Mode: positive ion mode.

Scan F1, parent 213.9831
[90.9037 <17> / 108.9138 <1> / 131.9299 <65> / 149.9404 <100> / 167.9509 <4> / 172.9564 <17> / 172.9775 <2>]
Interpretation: Likely inorganic or metal-containing ion. (p = 0.80). Observed at 489 s.

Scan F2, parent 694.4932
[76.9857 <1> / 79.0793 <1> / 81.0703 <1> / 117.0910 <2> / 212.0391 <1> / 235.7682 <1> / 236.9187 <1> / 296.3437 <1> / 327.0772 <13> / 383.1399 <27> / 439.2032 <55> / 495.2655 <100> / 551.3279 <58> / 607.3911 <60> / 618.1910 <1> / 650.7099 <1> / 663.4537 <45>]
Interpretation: Formula candidates: C36H74NO7P2+ (score 0.61, explains 89%). If right, neutral C36H73NO7P2, [M+H]+. If C36H74NO7P2+: peaks explained: 663.4537 C35H69O7P2+, 607.3911 C31H61O7P2+, 551.3279 C27H53O7P2+, 495.2655 C23H45O7P2+, 439.2032 C19H37O7P2+, 383.1399 C15H29O7P2+, 327.0772 C11H21O7P2+. Neutral losses: CH5N to 663.4537. Observed at 437 s.

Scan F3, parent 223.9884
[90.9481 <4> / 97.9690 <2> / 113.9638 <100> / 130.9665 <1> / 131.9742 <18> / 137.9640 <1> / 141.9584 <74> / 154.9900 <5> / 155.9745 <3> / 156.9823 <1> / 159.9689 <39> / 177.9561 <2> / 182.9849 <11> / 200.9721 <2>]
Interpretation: Likely inorganic or metal-containing ion. (p = 0.80). Observed at 484 s.

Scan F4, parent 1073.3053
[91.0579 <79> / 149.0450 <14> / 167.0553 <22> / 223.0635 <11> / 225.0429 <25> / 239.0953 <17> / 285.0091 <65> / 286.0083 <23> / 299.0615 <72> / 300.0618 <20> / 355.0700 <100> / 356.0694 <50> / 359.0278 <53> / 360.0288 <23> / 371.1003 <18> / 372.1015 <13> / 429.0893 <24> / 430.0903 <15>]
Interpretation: Likely siloxane background ion. (p = 0.95). Observed at 480 s.

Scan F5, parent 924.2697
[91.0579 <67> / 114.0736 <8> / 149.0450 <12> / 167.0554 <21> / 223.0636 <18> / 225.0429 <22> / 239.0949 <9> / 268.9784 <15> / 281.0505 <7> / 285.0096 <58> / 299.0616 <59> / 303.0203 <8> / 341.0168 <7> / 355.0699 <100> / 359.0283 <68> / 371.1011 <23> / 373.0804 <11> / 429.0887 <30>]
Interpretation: Likely siloxane background ion. (p = 0.95). Observed at 457 s.

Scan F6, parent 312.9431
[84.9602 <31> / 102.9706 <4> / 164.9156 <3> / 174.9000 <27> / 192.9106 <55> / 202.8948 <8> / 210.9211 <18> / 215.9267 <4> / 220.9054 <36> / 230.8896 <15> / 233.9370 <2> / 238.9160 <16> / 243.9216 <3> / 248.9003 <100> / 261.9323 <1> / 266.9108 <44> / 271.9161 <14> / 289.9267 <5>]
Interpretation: Likely inorganic or metal-containing ion. (p = 0.80). Observed at 487 s.

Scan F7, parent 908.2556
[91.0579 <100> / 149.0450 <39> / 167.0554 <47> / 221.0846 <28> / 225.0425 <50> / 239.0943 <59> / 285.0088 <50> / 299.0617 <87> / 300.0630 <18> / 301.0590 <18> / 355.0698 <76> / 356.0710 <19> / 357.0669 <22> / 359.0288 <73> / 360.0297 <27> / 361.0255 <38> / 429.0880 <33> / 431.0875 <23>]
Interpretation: Low-mass fragments fit 149.0450 C5H9O5+. Observed at 443 s.

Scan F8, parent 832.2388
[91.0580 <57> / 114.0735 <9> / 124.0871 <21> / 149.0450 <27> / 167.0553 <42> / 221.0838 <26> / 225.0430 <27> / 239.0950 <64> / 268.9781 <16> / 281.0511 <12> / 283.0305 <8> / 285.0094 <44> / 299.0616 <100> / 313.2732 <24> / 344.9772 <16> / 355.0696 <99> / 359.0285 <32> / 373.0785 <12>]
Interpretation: Low-mass fragments fit 149.0450 C5H9O5+, 124.0871 C6H10N3+. Observed at 429 s.

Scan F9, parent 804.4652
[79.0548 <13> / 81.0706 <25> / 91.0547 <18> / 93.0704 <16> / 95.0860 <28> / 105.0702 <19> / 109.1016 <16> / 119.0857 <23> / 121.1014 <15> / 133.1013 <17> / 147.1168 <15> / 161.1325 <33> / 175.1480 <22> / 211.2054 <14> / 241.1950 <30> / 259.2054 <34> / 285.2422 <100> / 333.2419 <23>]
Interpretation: Low-mass fragments fit 161.1325 C12H17+, 147.1168 C11H15+, 133.1013 C10H13+, 121.1014 C9H13+, 119.0857 C9H11+, 109.1016 C8H13+, 105.0702 C8H9+, 95.0860 C7H11+, 93.0704 C7H9+, 91.0547 C7H7+, 81.0706 C6H9+, 79.0548 C6H7+. Commonly read as 91.0547 (benzyl or tropylium), though other structures fit. Observed at 470 s.

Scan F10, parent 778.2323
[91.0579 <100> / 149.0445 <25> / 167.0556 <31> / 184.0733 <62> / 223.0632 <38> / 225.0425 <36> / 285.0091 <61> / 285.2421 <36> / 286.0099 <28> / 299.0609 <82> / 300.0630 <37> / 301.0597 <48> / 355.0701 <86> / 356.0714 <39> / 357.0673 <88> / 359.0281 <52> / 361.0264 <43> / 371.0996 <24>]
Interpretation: No annotation. Observed at 448 s.

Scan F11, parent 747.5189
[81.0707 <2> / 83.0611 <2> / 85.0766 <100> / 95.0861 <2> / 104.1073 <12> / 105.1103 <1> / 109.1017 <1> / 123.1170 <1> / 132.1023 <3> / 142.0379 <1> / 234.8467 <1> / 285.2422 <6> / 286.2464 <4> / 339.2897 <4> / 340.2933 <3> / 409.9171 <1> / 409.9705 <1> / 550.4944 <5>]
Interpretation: Low-mass fragments fit 104.1073 C5H14NO+, 85.0766 C4H9N2+. Observed at 447 s.

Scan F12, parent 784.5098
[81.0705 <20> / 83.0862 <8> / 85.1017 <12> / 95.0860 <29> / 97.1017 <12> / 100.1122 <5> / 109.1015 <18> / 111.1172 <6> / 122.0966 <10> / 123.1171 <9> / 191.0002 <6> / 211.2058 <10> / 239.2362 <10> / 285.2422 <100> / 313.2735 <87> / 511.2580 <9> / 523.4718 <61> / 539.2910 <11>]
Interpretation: Low-mass fragments fit 123.1171 C9H15+, 122.0966 C8H12N+, 111.1172 C8H15+, 109.1015 C8H13+, 100.1122 C6H14N+, 97.1017 C7H13+, 95.0860 C7H11+, 85.1017 C6H13+, 83.0862 C6H11+, 81.0705 C6H9+. Observed at 451 s.

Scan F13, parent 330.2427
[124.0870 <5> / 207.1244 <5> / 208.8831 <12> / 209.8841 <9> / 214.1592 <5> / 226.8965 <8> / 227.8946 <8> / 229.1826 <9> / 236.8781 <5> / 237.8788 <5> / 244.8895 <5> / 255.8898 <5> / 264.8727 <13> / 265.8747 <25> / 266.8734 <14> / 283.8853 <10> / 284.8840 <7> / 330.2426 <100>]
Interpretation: Best ion formula, uncertain: C21H32NO2+. Observed at 484 s.

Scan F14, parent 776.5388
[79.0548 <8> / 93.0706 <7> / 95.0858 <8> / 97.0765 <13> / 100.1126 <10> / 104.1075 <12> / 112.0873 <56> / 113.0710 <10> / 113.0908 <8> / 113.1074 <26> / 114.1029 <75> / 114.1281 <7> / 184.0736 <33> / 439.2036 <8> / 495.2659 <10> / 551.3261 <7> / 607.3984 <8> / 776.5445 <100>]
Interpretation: Low-mass fragments fit 114.1281 C7H16N+, 114.1029 C5H12N3+, 113.1074 C6H13N2+, 113.0710 C5H9N2O+, 112.0873 C5H10N3+, 104.1075 C5H14NO+, 100.1126 C6H14N+, 97.0765 C5H9N2+, 95.0858 C7H11+, 93.0706 C7H9+, 79.0548 C6H7+. Commonly read as 104.1075 (choline), though other structures fit. Observed at 432 s.

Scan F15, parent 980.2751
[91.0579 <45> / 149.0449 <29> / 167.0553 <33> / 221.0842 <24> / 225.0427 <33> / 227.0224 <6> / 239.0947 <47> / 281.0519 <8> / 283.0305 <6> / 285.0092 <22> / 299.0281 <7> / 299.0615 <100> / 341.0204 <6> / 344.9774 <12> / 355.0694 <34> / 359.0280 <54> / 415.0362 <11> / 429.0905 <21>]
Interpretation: Likely siloxane background ion. (p = 0.95). Observed at 439 s.

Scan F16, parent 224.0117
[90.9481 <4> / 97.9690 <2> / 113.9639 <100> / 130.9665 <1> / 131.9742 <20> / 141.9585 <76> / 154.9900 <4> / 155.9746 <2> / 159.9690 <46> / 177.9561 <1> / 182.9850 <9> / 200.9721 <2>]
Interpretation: Likely inorganic or metal-containing ion. (p = 0.80). Observed at 489 s.

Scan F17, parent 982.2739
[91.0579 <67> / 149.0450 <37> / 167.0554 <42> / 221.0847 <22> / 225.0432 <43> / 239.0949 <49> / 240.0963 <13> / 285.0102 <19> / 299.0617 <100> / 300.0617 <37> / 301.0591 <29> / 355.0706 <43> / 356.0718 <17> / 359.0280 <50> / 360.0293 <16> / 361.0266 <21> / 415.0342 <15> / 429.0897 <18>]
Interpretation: Likely siloxane background ion. (p = 0.95). Observed at 441 s.

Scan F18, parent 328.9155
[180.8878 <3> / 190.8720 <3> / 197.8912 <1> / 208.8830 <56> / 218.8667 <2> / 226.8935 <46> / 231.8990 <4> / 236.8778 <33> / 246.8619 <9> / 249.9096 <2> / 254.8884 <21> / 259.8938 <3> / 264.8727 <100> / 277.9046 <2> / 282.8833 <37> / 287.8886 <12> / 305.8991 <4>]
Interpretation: Likely inorganic or metal-containing ion. (p = 0.80). Observed at 486 s.

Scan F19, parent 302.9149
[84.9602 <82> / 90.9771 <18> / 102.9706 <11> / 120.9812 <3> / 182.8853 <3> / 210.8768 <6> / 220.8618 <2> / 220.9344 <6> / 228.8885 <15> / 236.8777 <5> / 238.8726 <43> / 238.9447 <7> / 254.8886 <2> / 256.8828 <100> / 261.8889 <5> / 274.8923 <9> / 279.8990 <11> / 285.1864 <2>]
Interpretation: Likely inorganic or metal-containing ion. (p = 0.80). Observed at 488 s.

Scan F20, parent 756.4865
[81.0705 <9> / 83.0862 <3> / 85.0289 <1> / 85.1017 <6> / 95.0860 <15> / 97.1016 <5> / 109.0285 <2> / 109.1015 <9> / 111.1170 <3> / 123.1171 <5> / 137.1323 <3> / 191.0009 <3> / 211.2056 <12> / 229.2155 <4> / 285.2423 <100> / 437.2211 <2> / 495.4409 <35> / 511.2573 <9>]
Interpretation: Low-mass fragments fit 123.1171 C9H15+, 109.1015 C8H13+, 95.0860 C7H11+, 85.1017 C6H13+, 81.0705 C6H9+. Observed at 481 s.

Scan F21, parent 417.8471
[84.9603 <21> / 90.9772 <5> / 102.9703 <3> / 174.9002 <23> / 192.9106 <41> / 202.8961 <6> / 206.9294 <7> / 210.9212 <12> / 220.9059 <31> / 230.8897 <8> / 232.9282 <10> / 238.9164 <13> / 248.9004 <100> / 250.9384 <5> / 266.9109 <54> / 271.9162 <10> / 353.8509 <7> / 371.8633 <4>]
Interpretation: Likely inorganic or metal-containing ion. (p = 0.80). Observed at 487 s.

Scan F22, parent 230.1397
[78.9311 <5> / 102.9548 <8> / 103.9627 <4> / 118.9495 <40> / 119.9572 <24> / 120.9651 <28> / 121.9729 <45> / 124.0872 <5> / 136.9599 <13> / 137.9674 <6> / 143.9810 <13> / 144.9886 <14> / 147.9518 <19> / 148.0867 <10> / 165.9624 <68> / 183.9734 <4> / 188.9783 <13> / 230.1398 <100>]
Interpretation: Best ion formula, uncertain: C12H16N5+. The call may need more than this one scan. Some main peaks are unassigned, so the spectrum may be mixed. Observed at 485 s.

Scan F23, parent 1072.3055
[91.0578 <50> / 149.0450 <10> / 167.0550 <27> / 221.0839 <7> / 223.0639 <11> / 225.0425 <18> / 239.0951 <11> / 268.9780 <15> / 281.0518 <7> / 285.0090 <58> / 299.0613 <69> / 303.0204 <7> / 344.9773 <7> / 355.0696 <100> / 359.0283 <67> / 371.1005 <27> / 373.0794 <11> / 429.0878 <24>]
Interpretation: Likely siloxane background ion. (p = 0.95). Observed at 477 s.

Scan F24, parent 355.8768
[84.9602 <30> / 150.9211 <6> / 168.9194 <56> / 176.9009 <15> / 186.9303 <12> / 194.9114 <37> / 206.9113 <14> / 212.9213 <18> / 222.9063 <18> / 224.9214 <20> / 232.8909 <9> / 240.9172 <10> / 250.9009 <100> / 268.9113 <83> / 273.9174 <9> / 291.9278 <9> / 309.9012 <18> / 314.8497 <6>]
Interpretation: Likely inorganic or metal-containing ion. (p = 0.80). Observed at 486 s.

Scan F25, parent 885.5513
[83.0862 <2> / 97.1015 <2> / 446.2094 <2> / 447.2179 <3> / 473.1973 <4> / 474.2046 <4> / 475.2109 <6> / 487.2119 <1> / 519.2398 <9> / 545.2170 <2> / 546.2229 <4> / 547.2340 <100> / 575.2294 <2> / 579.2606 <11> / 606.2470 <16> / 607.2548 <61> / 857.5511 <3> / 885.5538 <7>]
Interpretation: [M+H]+ of C55H72N4O6; a weak lead is Pheophytin-b, C=Cc1c(C)c2cc3nc(c4c5[nH]c(cc6nc(cc1[nH]2)C(C=O)=C6CC)c(C)c5C(=O)C4C(=O)OC)C(CCC(=O)OCC=C(C)CCCC(C)CCCC(C)CCCC(C)C)C3C or something close to it. (p = 0.66). Observed at 460 s.
Possible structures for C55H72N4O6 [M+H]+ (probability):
Pheophytin-b, C=Cc1c(C)c2cc3nc(c4c5[nH]c(cc6nc(cc1[nH]2)C(C=O)=C6CC)c(C)c5C(=O)C4C(=O)OC)C(CCC(=O)OCC=C(C)CCCC(C)CCCC(C)CCCC(C)C)C3C 0.66
not listed 0.34
Annotated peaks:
885.5538 precursor
607.2548 C35H35N4O6+
606.2470 C35H34N4O6+•
579.2606 C34H35N4O5+
547.2340 C33H31N4O4+
519.2398 C32H31N4O3+

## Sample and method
MS platform: Q Exactive
Preparation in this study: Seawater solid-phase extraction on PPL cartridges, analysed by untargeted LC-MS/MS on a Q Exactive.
Run type: pooled QC
Project: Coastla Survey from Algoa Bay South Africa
